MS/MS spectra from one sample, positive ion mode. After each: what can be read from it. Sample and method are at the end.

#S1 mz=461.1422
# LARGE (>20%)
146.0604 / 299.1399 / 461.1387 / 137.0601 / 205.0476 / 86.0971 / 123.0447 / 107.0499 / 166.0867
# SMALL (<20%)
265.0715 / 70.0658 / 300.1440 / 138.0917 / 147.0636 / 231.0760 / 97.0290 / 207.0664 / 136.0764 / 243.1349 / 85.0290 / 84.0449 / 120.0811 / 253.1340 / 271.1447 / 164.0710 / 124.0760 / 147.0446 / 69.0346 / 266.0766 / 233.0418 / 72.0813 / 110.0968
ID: Low-mass fragments fit 146.0604 C9H8NO+, 138.0917 C8H12NO+, 123.0447 C7H7O2+, 107.0499 C7H7O+, 97.0290 C5H5O2+, 86.0971 C5H12N+, 70.0658 C4H8N+. RT 7.6 min.

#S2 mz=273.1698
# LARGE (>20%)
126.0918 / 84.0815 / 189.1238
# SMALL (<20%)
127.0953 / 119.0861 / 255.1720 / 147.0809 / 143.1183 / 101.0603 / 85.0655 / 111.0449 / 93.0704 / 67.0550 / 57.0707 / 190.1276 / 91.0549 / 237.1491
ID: Low-mass fragments fit 143.1183 C7H15N2O+, 126.0918 C7H12NO+, 84.0815 C5H10N+. RT 7.6 min.

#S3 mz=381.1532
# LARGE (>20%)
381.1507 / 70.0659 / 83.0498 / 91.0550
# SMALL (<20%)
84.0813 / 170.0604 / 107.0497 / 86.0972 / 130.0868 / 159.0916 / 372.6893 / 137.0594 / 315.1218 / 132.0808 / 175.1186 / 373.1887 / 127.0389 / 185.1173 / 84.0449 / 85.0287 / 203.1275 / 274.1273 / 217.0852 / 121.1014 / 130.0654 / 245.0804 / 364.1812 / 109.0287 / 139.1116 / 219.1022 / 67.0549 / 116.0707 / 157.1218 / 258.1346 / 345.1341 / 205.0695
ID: Low-mass fragments fit 132.0808 C9H10N+, 130.0868 C6H12NO2+, 130.0654 C9H8N+, 121.1014 C9H13+, 109.0287 C6H5O2+, 107.0497 C7H7O+, 91.0550 C7H7+, 86.0972 C5H12N+, 85.0287 C4H5O2+, 84.0813 C5H10N+, 84.0449 C4H6NO+, 83.0498 C5H7O+, 70.0659 C4H8N+, 67.0549 C5H7+. RT 7.6 min.

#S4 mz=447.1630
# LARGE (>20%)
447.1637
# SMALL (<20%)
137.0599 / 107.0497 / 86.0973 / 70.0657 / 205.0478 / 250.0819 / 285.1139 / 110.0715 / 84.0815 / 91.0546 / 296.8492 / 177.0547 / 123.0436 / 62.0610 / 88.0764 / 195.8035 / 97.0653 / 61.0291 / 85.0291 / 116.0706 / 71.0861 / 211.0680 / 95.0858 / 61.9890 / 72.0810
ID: Formula candidates: C19H23N6O7+ (86% of fragment height). Low-mass fragments fit 116.0706 C5H10NO2+, 110.0715 C5H8N3+, 107.0497 C7H7O+, 97.0653 C6H9O+, 95.0858 C7H11+, 91.0546 C7H7+, 88.0764 C4H10NO+, 86.0973 C5H12N+, 85.0291 C4H5O2+, 84.0815 C5H10N+, 72.0810 C4H10N+, 71.0861 C5H11+, 70.0657 C4H8N+, 61.0291 C2H5O2+. RT 7.6 min.

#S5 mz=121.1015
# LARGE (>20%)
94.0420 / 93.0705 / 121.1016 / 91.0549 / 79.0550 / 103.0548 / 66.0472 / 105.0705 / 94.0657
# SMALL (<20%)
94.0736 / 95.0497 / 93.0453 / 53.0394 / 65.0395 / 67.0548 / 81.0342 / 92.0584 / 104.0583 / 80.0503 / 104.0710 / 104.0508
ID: The ion is C9H13+. (p = 0.96). RT 7.6 min.
Fragment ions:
53.0394 C4H5+
65.0395 C5H5+
67.0548 C5H7+
79.0550 C6H7+
91.0549 C7H7+
93.0705 C7H9+
105.0705 C8H9+
121.1016 precursor

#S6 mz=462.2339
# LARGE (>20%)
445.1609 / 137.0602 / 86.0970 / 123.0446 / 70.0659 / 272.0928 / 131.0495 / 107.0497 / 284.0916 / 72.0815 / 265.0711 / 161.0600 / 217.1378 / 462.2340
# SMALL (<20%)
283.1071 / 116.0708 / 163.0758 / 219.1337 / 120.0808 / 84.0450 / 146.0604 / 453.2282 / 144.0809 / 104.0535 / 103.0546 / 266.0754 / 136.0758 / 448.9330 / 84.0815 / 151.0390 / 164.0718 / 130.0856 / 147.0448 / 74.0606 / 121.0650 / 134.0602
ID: Low-mass fragments fit 146.0604 C9H8NO+, 144.0809 C10H10N+, 137.0602 C8H9O2+, 136.0758 C8H10NO+, 134.0602 C8H8NO+, 123.0446 C7H7O2+, 121.0650 C8H9O+, 120.0808 C8H10N+, 116.0708 C5H10NO2+, 107.0497 C7H7O+, 103.0546 C8H7+, 86.0970 C5H12N+, 84.0815 C5H10N+, 84.0450 C4H6NO+, 74.0606 C3H8NO+, 72.0815 C4H10N+, 70.0659 C4H8N+. RT 7.6 min.

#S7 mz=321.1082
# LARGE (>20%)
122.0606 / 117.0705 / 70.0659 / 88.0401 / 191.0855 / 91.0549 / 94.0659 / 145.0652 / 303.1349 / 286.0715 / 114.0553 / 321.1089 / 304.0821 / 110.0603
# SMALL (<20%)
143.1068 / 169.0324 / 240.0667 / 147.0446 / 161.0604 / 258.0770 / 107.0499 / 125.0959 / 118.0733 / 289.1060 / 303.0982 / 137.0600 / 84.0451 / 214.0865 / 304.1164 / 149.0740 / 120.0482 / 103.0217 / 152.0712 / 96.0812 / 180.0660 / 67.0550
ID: Best ion formula, uncertain: C15H17N2O6+. This spectrum alone may not be enough to confirm it. (p = 0.59). RT 7.6 min.
Fragment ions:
67.0550 C5H7+
70.0659 C4H8N+
84.0451 C4H6NO+
88.0401 C3H6NO2+
91.0549 C7H7+
94.0659 C6H8N+
96.0812 C6H10N+
107.0499 C7H7O+
110.0603 C6H8NO+
114.0553 C5H8NO2+
117.0705 C9H9+
122.0606 C7H8NO+
125.0959 C8H13O+
137.0600 C8H9O2+
145.0652 C10H9O+
147.0446 C9H7O2+
152.0712 C8H10NO2+
161.0604 C10H9O2+
180.0660 C9H10NO3+
214.0865 C13H12NO2+
240.0667 C14H10NO3+
258.0770 C14H12NO4+
286.0715 C15H12NO5+
303.0982 C15H15N2O5+
304.0821 C15H14NO6+
321.1089 precursor
Candidates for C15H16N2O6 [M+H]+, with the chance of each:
O=C(O)CC(NC(Cc1c[nH]c2ccccc12)C(=O)O)C(=O)O, p=0.08
O=C(O)CC(O)C(=O)NC(Cc1c[nH]c2ccccc12)C(=O)O (in silico), p=0.04
something else, p=0.88

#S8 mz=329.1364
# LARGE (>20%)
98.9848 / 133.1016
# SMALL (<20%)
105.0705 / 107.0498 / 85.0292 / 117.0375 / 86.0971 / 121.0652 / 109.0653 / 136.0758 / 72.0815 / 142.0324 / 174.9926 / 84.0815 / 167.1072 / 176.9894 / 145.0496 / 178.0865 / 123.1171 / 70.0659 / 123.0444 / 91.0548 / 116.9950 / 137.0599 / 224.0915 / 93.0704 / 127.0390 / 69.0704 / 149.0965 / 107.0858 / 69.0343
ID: Low-mass fragments fit 136.0758 C8H10NO+, 133.1016 C10H13+, 123.1171 C9H15+, 123.0444 C7H7O2+, 121.0652 C8H9O+, 109.0653 C7H9O+, 107.0498 C7H7O+, 105.0705 C8H9+, 91.0548 C7H7+, 86.0971 C5H12N+, 85.0292 C4H5O2+, 84.0815 C5H10N+, 72.0815 C4H10N+, 70.0659 C4H8N+. RT 7.6 min.

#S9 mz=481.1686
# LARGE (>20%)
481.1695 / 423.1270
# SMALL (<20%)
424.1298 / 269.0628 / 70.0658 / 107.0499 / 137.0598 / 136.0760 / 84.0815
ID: Best ion formula, uncertain: C21H30NaO11+. (p = 0.82). RT 7.7 min.
Fragment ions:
107.0499 C7H7O+
423.1270 C18H24NaO10+
481.1695 precursor

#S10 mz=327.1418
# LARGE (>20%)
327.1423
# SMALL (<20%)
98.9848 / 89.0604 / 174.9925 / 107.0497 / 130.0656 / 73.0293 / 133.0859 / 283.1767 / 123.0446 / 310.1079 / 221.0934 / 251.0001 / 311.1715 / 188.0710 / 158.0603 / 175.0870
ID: C14H24NaO7+; most likely C14H24O7 as [M+Na]+. No structure assigned. Another ion of the same compound would help confirm this. (p = 0.77). RT 7.7 min.
Fragment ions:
73.0293 C3H5O2+
89.0604 C4H9O2+
107.0497 C7H7O+
123.0446 C7H7O2+
133.0859 C6H13O3+
327.1423 precursor

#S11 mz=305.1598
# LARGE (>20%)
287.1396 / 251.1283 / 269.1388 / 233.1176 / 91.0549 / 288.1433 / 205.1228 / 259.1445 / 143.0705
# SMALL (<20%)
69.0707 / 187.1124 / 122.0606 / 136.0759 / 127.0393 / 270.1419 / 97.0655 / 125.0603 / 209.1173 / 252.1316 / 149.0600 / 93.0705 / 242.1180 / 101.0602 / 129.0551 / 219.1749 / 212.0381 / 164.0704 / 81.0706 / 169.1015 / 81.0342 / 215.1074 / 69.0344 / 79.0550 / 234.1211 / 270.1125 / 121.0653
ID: Mass differences fit 2 H2O to 269.1388, 3 H2O to 251.1283. Low-mass fragments fit 143.0705 C7H11O3+, 136.0759 C8H10NO+, 129.0551 C6H9O3+, 127.0393 C6H7O3+, 125.0603 C7H9O2+, 122.0606 C7H8NO+, 101.0602 C5H9O2+, 97.0655 C6H9O+, 93.0705 C7H9+, 91.0549 C7H7+, 81.0706 C6H9+, 81.0342 C5H5O+, 79.0550 C6H7+, 69.0707 C5H9+. RT 7.7 min.

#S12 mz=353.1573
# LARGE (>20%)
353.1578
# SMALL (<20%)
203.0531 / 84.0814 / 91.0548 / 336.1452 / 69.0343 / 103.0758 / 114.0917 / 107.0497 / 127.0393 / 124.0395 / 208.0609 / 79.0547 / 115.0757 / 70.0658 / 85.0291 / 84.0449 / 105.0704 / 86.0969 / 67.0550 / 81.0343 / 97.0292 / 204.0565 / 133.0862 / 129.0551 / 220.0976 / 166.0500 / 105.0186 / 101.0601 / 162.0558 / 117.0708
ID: Low-mass fragments fit 127.0393 C6H7O3+, 124.0395 C6H6NO2+, 115.0757 C6H11O2+, 114.0917 C6H12NO+, 107.0497 C7H7O+, 105.0704 C8H9+, 103.0758 C5H11O2+, 97.0292 C5H5O2+, 91.0548 C7H7+, 86.0969 C5H12N+, 85.0291 C4H5O2+, 84.0814 C5H10N+, 84.0449 C4H6NO+, 81.0343 C5H5O+, 79.0547 C6H7+, 70.0658 C4H8N+, 69.0343 C4H5O+, 67.0550 C5H7+. RT 7.7 min.

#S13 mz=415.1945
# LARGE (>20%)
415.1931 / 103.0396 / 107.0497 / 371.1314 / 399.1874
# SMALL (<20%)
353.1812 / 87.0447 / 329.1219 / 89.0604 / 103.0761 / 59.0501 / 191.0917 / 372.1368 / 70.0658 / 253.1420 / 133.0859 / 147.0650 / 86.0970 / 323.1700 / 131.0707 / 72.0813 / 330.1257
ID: Low-mass fragments fit 107.0497 C7H7O+, 103.0761 C5H11O2+, 103.0396 C4H7O3+, 89.0604 C4H9O2+, 87.0447 C4H7O2+, 70.0658 C4H8N+. RT 7.7 min.

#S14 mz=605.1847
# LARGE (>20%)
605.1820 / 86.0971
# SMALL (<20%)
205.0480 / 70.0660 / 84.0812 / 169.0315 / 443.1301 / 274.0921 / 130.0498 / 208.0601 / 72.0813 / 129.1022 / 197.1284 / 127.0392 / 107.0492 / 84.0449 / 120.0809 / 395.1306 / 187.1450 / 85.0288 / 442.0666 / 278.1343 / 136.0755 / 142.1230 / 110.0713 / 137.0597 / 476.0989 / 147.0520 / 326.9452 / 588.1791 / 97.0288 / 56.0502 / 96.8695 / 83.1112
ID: Low-mass fragments fit 142.1230 C8H16NO+, 127.0392 C6H7O3+, 120.0809 C8H10N+, 110.0713 C5H8N3+, 107.0492 C7H7O+, 86.0971 C5H12N+, 85.0288 C4H5O2+, 84.0812 C5H10N+, 84.0449 C4H6NO+, 72.0813 C4H10N+. RT 7.7 min.

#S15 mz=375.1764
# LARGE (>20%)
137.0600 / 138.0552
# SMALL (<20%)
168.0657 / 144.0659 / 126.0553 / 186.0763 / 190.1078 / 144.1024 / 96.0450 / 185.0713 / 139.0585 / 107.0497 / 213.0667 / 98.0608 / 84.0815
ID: Formula candidates: C16H27N2O8+ (93% of fragment height). Top candidate: [M+H]+ of C16H26N2O8. If C16H27N2O8+: assigned ions: 190.1078 C8H16NO4+, 186.0763 C8H12NO4+, 185.0713 C11H9N2O+, 168.0657 C8H10NO3+, 144.1024 C7H14NO2+, 144.0659 C6H10NO3+, 138.0552 C7H8NO2+, 137.0600 C8H9O2+, 126.0553 C6H8NO2+, 107.0497 C7H7O+, 98.0608 C5H8NO+, 96.0450 C5H6NO+. RT 7.7 min.

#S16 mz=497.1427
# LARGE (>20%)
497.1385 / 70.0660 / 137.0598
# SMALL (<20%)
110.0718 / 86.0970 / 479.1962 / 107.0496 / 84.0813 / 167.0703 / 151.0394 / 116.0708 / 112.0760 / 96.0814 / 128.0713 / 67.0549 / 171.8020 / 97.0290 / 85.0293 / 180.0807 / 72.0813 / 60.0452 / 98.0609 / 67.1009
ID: Low-mass fragments fit 128.0713 C6H10NO2+, 116.0708 C5H10NO2+, 112.0760 C6H10NO+, 110.0718 C5H8N3+, 107.0496 C7H7O+, 98.0609 C5H8NO+, 97.0290 C5H5O2+, 96.0814 C6H10N+, 86.0970 C5H12N+, 84.0813 C5H10N+, 72.0813 C4H10N+, 67.0549 C5H7+. RT 7.7 min.

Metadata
Organism or sample type: Cyrtopodium glutiniferum
Instrument: Q Exactive Plus
Preparation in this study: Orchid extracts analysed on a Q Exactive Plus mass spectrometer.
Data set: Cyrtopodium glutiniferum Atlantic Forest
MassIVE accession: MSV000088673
